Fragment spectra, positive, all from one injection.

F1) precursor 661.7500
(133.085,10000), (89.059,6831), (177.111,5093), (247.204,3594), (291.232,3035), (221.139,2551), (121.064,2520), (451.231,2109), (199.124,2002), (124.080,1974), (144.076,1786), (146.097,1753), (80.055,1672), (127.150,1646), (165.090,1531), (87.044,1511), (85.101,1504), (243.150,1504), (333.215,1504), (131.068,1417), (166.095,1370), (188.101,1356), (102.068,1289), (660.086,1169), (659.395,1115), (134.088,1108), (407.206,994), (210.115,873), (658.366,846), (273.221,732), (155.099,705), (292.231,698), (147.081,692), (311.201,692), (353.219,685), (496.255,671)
Small ions: 146.097 C10H12N+, 89.059 C4H9O2+, 87.044 C4H7O2+, 85.101 C6H13+. Possible markers: 89.059 (polyethylene glycol unit). Retention 367 s.

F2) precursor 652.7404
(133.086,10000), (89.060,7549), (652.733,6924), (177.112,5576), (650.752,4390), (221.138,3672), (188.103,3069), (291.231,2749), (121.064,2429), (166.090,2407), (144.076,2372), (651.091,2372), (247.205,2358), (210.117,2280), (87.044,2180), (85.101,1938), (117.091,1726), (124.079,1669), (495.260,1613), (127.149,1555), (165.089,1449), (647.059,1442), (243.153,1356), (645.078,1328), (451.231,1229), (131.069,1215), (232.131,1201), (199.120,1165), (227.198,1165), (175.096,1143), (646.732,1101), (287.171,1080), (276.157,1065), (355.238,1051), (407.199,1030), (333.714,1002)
Small ions: 127.149 C9H19+, 89.060 C4H9O2+, 87.044 C4H7O2+, 85.101 C6H13+. Possible markers: 89.060 (polyethylene glycol unit). Retention 368 s.

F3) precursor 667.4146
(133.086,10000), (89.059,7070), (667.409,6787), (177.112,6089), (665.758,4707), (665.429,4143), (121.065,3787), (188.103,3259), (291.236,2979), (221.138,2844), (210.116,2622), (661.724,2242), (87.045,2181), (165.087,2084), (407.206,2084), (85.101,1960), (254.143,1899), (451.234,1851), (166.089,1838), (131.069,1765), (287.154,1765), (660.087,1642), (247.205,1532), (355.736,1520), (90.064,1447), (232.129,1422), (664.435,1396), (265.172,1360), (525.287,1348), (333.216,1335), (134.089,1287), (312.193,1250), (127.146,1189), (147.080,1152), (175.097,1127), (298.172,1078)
Small ions: 127.146 C9H19+, 89.059 C4H9O2+, 87.045 C4H7O2+, 85.101 C6H13+. Possible markers: 89.059 (polyethylene glycol unit). Retention 368 s.

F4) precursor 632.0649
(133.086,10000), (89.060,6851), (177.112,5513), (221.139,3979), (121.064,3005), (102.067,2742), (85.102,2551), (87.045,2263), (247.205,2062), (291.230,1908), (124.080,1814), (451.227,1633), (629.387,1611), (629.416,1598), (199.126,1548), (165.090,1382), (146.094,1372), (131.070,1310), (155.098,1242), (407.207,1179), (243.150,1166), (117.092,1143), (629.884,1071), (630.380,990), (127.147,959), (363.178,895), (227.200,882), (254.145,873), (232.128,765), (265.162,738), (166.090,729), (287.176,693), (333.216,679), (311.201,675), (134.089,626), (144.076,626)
Small ions: 127.147 C9H19+, 117.092 C6H13O2+, 89.060 C4H9O2+, 87.045 C4H7O2+, 85.102 C6H13+. Possible markers: 89.060 (polyethylene glycol unit). Retention 368 s.

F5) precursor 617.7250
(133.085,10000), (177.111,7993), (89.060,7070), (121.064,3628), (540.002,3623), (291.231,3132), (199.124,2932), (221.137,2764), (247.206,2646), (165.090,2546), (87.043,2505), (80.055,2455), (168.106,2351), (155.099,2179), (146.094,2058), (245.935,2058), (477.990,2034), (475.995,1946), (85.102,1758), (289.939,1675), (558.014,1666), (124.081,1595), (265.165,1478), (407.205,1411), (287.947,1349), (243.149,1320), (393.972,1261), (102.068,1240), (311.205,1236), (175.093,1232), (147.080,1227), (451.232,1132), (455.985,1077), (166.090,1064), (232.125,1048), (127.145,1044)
Small ions: 89.060 C4H9O2+, 87.043 C4H7O2+, 85.102 C6H13+. Possible markers: 89.060 (polyethylene glycol unit). Retention 368 s.

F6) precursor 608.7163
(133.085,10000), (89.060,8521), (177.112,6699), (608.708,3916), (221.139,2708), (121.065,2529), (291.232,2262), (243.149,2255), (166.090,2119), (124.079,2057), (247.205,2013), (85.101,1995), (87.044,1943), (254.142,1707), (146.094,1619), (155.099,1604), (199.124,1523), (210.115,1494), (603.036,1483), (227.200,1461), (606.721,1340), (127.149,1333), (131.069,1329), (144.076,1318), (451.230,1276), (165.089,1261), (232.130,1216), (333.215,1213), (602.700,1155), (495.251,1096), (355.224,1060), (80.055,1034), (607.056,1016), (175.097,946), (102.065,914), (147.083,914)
Small ions: 127.149 C9H19+, 89.060 C4H9O2+, 87.044 C4H7O2+, 85.101 C6H13+. Possible markers: 89.060 (polyethylene glycol unit). Retention 369 s.

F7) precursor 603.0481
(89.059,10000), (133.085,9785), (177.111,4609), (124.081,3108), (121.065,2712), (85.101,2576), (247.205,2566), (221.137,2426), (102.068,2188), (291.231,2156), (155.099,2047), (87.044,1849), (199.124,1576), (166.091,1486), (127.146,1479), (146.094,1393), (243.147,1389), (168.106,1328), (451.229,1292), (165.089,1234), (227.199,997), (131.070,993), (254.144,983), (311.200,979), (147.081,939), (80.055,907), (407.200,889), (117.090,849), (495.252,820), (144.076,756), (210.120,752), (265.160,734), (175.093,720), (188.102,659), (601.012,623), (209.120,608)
Small ions: 127.146 C9H19+, 89.059 C4H9O2+, 87.044 C4H7O2+, 85.101 C6H13+. Possible markers: 89.059 (polyethylene glycol unit). Retention 369 s.

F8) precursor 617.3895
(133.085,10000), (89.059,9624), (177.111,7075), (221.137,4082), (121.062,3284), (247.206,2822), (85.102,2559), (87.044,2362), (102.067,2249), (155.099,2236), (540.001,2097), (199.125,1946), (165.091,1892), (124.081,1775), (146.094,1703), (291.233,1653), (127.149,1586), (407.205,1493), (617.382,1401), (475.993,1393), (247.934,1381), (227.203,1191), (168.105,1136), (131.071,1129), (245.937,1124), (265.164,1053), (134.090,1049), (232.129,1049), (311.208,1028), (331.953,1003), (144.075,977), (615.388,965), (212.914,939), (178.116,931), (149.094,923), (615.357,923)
Best ion formula, uncertain: C29H59O13+. The selected precursor is its M+2 isotope peak. (p = 0.64). Retention 369 s.

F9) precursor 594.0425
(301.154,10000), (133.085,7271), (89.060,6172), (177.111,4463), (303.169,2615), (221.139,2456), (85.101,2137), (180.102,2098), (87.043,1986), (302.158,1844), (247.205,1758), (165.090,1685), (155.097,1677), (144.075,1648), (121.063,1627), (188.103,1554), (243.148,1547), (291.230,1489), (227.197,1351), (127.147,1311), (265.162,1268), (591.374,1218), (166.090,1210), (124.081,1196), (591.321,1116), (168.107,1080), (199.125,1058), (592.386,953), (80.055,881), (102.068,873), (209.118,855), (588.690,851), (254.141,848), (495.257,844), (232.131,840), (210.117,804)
Small ions: 127.147 C9H19+, 89.060 C4H9O2+, 87.043 C4H7O2+, 85.101 C6H13+. Possible markers: 89.060 (polyethylene glycol unit). Retention 369 s.

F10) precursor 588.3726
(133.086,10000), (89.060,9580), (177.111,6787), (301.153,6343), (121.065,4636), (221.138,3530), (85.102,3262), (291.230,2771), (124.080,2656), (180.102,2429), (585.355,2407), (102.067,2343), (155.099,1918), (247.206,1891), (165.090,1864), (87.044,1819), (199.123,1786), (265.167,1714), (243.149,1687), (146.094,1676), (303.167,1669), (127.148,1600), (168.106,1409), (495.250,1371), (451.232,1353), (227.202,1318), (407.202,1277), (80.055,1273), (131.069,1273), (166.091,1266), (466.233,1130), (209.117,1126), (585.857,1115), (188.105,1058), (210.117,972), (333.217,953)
Small ions: 127.148 C9H19+, 89.060 C4H9O2+, 87.044 C4H7O2+, 85.102 C6H13+. Possible markers: 89.060 (polyethylene glycol unit). Retention 369 s.

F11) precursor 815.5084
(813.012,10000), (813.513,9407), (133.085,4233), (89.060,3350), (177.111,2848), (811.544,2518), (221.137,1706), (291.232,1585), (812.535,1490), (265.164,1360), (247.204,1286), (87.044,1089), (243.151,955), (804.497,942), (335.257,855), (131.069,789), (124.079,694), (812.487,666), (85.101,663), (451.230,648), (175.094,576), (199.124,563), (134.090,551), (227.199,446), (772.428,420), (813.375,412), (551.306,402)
Best ion formula, uncertain: C41H76NaO14+. Another ion of the same compound would help confirm this. Retention 370 s.

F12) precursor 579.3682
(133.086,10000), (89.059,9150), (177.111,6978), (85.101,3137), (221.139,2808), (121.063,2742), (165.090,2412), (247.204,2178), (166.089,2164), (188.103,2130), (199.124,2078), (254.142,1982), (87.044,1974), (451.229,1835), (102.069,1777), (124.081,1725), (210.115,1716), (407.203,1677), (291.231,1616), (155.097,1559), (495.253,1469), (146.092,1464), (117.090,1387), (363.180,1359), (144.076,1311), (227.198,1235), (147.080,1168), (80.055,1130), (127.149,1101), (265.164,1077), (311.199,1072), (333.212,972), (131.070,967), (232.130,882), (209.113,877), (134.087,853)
Best ion formula, uncertain: C28H58KO9+. The selected precursor is its M+2 isotope peak. (p = 0.65). Retention 370 s.

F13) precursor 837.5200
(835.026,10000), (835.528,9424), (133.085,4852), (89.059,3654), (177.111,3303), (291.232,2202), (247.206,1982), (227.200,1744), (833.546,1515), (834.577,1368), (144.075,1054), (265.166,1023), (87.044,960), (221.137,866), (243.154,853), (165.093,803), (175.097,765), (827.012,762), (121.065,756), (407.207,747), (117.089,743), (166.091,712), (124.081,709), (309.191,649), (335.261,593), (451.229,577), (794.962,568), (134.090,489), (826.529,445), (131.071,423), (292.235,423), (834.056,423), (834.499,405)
Best ion formula, uncertain: C48H78KO9+. Another ion of the same compound would help confirm this. Retention 370 s.

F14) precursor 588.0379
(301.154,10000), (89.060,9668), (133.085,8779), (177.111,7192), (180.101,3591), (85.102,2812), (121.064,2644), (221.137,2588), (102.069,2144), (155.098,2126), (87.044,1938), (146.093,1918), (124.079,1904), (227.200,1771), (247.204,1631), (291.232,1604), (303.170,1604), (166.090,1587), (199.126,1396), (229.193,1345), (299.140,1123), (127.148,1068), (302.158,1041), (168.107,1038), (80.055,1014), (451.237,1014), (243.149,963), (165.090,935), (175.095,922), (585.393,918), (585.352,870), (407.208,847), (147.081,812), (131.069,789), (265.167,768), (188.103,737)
Small ions: 127.148 C9H19+, 89.060 C4H9O2+, 87.044 C4H7O2+, 85.102 C6H13+. Possible markers: 89.060 (polyethylene glycol unit). Retention 370 s.

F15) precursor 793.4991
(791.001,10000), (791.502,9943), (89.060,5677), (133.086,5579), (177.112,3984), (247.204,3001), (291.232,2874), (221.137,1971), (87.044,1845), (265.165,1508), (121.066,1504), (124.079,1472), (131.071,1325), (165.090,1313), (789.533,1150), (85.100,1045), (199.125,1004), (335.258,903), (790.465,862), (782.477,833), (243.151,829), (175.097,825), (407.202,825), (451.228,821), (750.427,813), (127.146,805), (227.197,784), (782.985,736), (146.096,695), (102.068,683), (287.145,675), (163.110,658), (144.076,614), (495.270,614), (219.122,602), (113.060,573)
Small ions: 127.146 C9H19+, 89.060 C4H9O2+, 87.044 C4H7O2+, 85.100 C6H13+. Possible markers: 89.060 (polyethylene glycol unit). Retention 370 s.

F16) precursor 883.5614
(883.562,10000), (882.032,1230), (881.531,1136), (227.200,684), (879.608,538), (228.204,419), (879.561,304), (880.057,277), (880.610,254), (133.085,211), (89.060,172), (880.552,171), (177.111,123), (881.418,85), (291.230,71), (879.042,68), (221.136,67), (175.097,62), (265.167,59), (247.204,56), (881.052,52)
Best ion formula, uncertain: C42H84NaO17+. Retention 370 s.

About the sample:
Sample origin: Homo sapiens
Instrument: maXis impact HD
Extract: 90% ethanol-water
Material: stool (fecal swab)
Method: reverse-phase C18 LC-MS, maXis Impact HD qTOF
Data set: American Gut Phase 1 - Metabolomics
